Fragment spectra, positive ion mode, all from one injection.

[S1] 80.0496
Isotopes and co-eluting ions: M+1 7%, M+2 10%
	53.039 8.2% C4H5+ (loss of HCN)
	57.171 1.5%
	63.714 1.3%
	71.372 1.7%
	72.356 1.7%
	80.050 100.0% C5H6N+ precursor
Interpretation: Ion formula C5H6N+; adduct and structure open. A better scan would help confirm this. Confidence 0.97. Eluted at 22.8 min. Collision energy 35.

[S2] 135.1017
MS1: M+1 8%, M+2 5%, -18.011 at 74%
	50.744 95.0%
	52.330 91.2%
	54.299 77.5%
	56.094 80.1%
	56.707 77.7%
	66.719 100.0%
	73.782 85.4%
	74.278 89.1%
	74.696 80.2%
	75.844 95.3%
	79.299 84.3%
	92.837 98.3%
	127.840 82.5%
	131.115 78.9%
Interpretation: Ion formula C6H15O3+; adduct and structure open. A better scan would help confirm this. Some main peaks are unassigned, so the spectrum may be mixed. Eluted at 22.8 min. Collision energy 35.

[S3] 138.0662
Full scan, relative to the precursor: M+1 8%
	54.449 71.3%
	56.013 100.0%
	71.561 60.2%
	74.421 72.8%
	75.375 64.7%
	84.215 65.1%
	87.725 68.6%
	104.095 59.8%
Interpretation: Ion formula C6H8N3O+; adduct and structure open. A better scan would help confirm this. Some main peaks are unassigned, so the spectrum may be mixed. Eluted at 22.8 min. Collision energy 35.

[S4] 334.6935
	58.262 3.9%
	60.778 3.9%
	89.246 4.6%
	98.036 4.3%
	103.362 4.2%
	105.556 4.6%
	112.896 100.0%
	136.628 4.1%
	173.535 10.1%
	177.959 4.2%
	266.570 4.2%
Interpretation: Likely inorganic or metal-containing ion. A better scan would help confirm this. Confidence 0.78. Eluted at 22.8 min. Collision energy 35.

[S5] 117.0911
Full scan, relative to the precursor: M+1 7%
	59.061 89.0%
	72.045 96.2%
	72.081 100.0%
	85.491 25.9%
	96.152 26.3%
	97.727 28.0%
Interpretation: Ion formula probably C6H13O2+. Some main peaks are unassigned, so the spectrum may be mixed. Eluted at 22.8 min. Collision energy 35.

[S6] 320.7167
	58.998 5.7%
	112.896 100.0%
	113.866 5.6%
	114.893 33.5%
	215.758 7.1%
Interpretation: Likely inorganic or metal-containing ion. A better scan would help confirm this. Confidence 0.78. Eluted at 22.8 min. Collision energy 35.

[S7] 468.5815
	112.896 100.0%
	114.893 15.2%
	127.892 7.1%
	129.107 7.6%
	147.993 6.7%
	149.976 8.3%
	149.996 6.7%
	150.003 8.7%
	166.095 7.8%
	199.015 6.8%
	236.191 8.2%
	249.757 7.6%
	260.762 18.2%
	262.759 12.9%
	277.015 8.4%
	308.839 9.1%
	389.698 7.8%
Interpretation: Likely inorganic or metal-containing ion. Confidence 0.80. Eluted at 22.8 min. Collision energy 35.

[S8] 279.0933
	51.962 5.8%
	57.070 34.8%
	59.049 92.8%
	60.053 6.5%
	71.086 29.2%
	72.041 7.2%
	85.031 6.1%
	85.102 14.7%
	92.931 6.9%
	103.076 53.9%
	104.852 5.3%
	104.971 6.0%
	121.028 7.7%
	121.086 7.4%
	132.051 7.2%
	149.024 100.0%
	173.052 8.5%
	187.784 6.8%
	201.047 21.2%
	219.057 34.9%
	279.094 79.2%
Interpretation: Ion formula probably C18H16OP+. The spectrum may be mixed. Eluted at 22.8 min. Collision energy 35.

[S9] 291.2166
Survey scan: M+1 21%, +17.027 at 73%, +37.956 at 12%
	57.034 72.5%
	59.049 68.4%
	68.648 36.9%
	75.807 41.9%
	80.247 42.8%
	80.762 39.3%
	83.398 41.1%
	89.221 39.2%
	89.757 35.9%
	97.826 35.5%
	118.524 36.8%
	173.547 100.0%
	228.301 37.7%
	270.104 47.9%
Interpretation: Ion formula probably C15H31O5+. Some main peaks are unassigned, so the spectrum may be mixed. Eluted at 22.9 min. Collision energy 35.

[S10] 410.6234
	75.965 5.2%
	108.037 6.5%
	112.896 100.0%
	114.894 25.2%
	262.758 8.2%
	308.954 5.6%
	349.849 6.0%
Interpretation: Likely inorganic or metal-containing ion. A better scan would help confirm this. Confidence 0.78. Eluted at 22.9 min. Collision energy 35.

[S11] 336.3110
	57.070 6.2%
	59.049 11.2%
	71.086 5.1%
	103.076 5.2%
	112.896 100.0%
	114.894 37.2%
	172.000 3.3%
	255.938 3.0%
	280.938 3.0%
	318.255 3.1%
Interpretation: Ion formula probably C18H42NO4+. Some main peaks are unassigned, so the spectrum may be mixed. The spectrum may be mixed. Eluted at 22.9 min. Collision energy 35.

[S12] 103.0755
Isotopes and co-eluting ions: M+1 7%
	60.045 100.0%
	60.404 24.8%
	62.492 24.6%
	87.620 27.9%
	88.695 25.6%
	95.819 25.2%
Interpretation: Ion formula C5H11O2+; adduct and structure open. A better scan would help confirm this. Some main peaks are unassigned, so the spectrum may be mixed. Eluted at 22.9 min. Collision energy 35.

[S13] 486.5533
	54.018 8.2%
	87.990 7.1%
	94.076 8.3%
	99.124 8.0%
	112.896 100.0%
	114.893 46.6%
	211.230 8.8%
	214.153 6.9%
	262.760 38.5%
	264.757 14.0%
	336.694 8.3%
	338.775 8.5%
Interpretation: Likely inorganic or metal-containing ion. Confidence 0.80. Eluted at 22.9 min. Collision energy 35.

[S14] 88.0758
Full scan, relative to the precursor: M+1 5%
	60.045 100.0% C2H6NO+ (loss of C2H4)
	70.065 18.3% C4H8N+ (loss of H2O)
	72.968 15.7%
	88.076 59.2% C4H10NO+ precursor
Interpretation: Ion C4H10NO+, likely [M+H]+ of C4H9NO; structure open. Confidence 0.76. Eluted at 22.9 min. Collision energy 35.
Chance of each structure for C4H9NO [M+H]+: N-ethylacetamide, CCNC(C)=O: 15%; Butyramide, CCCC(N)=O: 7%; something else: 78%

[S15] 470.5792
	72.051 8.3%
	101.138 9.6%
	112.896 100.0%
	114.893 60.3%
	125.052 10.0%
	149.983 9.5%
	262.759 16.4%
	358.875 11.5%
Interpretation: Likely inorganic or metal-containing ion. Confidence 0.80. Eluted at 22.9 min. Collision energy 35.

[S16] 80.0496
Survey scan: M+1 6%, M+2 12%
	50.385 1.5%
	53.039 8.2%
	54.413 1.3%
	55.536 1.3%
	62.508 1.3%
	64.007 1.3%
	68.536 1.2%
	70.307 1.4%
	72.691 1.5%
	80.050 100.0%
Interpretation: Ion formula C5H6N+; adduct and structure open. A better scan would help confirm this. Eluted at 22.9 min. Collision energy 35.

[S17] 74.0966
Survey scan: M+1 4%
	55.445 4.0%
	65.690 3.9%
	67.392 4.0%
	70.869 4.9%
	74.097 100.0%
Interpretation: Ion formula probably C4H12N+. A better scan would help confirm this. Eluted at 22.9 min. Collision energy 35.

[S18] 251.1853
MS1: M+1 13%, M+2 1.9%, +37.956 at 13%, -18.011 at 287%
	57.034 14.9% C3H5O+ (loss of C9H22O4)
	59.050 100.0% C3H7O+ (loss of C9H20O4)
	62.954 5.2%
	65.962 5.8%
	93.896 5.5%
	96.905 4.3%
	114.893 6.5%
	140.053 5.3%
	152.149 4.9%
	152.967 4.8%
	179.783 4.3%
	211.206 5.6%
Interpretation: Tentatively Tetrapropylene glycol, CC(O)COC(C)COC(C)COC(C)CO (C12H26O5, [M+H]+). Likely class: Organooxygen compounds. Confidence 0.70. Eluted at 22.9 min. Collision energy 35.
Chance of each structure for C12H26O5 [M+H]+: Tetrapropylene glycol, CC(O)COC(C)COC(C)COC(C)CO: 70%; something else: 30%

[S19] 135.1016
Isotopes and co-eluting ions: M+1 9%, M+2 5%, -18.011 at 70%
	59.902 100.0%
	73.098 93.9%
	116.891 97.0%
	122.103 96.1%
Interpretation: Ion C6H15O3+, likely [M+H]+ of C6H14O3; structure open. Some main peaks are unassigned, so the spectrum may be mixed. Eluted at 22.9 min. Collision energy 35.

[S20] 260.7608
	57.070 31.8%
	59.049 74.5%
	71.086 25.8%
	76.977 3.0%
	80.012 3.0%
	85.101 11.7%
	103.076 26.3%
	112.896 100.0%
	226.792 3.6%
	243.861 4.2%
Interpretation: No formula scored well. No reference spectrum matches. The spectrum may be mixed. Eluted at 22.9 min. Collision energy 35.

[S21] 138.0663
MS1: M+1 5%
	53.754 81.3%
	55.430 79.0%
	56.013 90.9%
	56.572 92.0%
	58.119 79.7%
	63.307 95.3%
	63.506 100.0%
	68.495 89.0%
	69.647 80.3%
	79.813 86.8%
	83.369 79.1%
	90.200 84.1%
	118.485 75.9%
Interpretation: Ion formula C6H8N3O+; adduct and structure open. A better scan would help confirm this. Some main peaks are unassigned, so the spectrum may be mixed. Eluted at 22.9 min. Collision energy 35.

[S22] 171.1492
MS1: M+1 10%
	54.067 11.2%
	55.054 23.1% C4H7+ (loss of C5H12N2O)
	72.045 100.0% C3H6NO+ (loss of C6H13N)
	89.071 21.4% C3H9N2O+ (loss of C6H10)
	94.930 13.0%
	96.922 12.3%
	112.896 24.7%
	123.947 11.7%
	143.944 12.1%
	171.150 21.3% C9H19N2O+ precursor
Interpretation: Tentatively 3-Cyclohexyl-1,1-dimethylurea, CN(C)C(=O)NC1CCCCC1 (C9H18N2O, [M+H]+). Confidence 0.58. Eluted at 22.9 min. Collision energy 35.
Chance of each structure for C9H18N2O [M+H]+: 3-Cyclohexyl-1,1-dimethylurea, CN(C)C(=O)NC1CCCCC1: 58%; N,N,4,4,6-pentamethyl-5,6-dihydro-1,3-oxazin-2-amine, CC1CC(C)(C)N=C(N(C)C)O1: 5%; something else: 37%

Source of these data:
Organism or sample type: Vibrio cholerae
MS platform: Thermo Fusion Orbitrap
Sample: method: hilic pos; material: bacterial cells; strain: N16961 background; factor: mutanat; sample source: Bacterial origin
Data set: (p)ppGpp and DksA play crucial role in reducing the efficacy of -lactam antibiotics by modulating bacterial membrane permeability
